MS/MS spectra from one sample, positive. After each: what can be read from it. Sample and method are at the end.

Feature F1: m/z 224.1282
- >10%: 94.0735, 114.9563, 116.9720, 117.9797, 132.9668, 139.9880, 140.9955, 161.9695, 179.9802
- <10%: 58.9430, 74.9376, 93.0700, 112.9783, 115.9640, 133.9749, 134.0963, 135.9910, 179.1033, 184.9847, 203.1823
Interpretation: Likely inorganic or metal-containing ion. Confidence 0.80. tR 254 s.

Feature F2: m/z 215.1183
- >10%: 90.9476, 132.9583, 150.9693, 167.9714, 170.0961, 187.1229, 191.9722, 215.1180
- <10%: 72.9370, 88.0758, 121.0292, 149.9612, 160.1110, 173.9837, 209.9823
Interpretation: Ion formula probably C13H15N2O+. This spectrum alone may not be enough to confirm it. Confidence 0.64. tR 272 s.
Peaks: 215.1180 precursor | 187.1229 C12H15N2+ (loss of CO) | 170.0961 C12H12N+ (loss of CH3NO) | 88.0758 C4H10NO+

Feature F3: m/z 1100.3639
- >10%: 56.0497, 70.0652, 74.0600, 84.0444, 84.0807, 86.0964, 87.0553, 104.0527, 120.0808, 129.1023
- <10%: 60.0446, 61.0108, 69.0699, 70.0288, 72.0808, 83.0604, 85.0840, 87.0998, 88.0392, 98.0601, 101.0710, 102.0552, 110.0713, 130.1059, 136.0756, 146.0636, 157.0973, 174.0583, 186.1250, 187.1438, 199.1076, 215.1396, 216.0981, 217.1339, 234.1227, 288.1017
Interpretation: Fragments with one fitting formula: 136.0756 C8H10NO+, 129.1023 C6H13N2O+, 120.0808 C8H10N+, 110.0713 C5H8N3+, 102.0552 C4H8NO2+, 101.0710 C4H9N2O+, 87.0553 C3H7N2O+, 86.0964 C5H12N+, 84.0807 C5H10N+, 84.0444 C4H6NO+, 74.0600 C3H8NO+, 72.0808 C4H10N+, 70.0652 C4H8N+, 69.0699 C5H9+, 56.0497 C3H6N+. Possible markers: 120.0808 (phenylalanine immonium), 86.0964 (leucine or isoleucine immonium), 84.0807 (lysine or pipecolate immonium). tR 276 s.

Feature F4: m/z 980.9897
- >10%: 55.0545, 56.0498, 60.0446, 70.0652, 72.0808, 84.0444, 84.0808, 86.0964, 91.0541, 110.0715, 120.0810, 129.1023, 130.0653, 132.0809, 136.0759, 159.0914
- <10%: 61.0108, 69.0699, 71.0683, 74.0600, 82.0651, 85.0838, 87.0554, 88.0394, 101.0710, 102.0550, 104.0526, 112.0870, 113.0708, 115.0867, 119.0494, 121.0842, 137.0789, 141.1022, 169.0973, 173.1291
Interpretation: Fragments with one fitting formula: 169.0973 C8H13N2O2+, 159.0914 C10H11N2+, 141.1022 C7H13N2O+, 136.0759 C8H10NO+, 132.0809 C9H10N+, 130.0653 C9H8N+, 129.1023 C6H13N2O+, 120.0810 C8H10N+, 112.0870 C5H10N3+, 110.0715 C5H8N3+, 102.0550 C4H8NO2+, 101.0710 C4H9N2O+, 91.0541 C7H7+, 88.0394 C3H6NO2+, 87.0554 C3H7N2O+, 86.0964 C5H12N+, 84.0808 C5H10N+, 84.0444 C4H6NO+, 74.0600 C3H8NO+, 72.0808 C4H10N+, 70.0652 C4H8N+, 69.0699 C5H9+, 60.0446 C2H6NO+, 56.0498 C3H6N+, 55.0545 C4H7+. Possible markers: 159.0914 (tryptophan immonium), 136.0759 (tyrosine immonium), 120.0810 (phenylalanine immonium). tR 300 s.

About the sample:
Source: Mus musculus
Acquired on: Q Exactive
Study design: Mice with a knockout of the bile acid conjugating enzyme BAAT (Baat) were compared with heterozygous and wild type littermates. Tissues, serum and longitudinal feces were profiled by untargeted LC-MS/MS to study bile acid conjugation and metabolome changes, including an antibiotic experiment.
Material: gallbladder
Extract: 70% methanol
Data set: BAAT knockout mouse metabolome
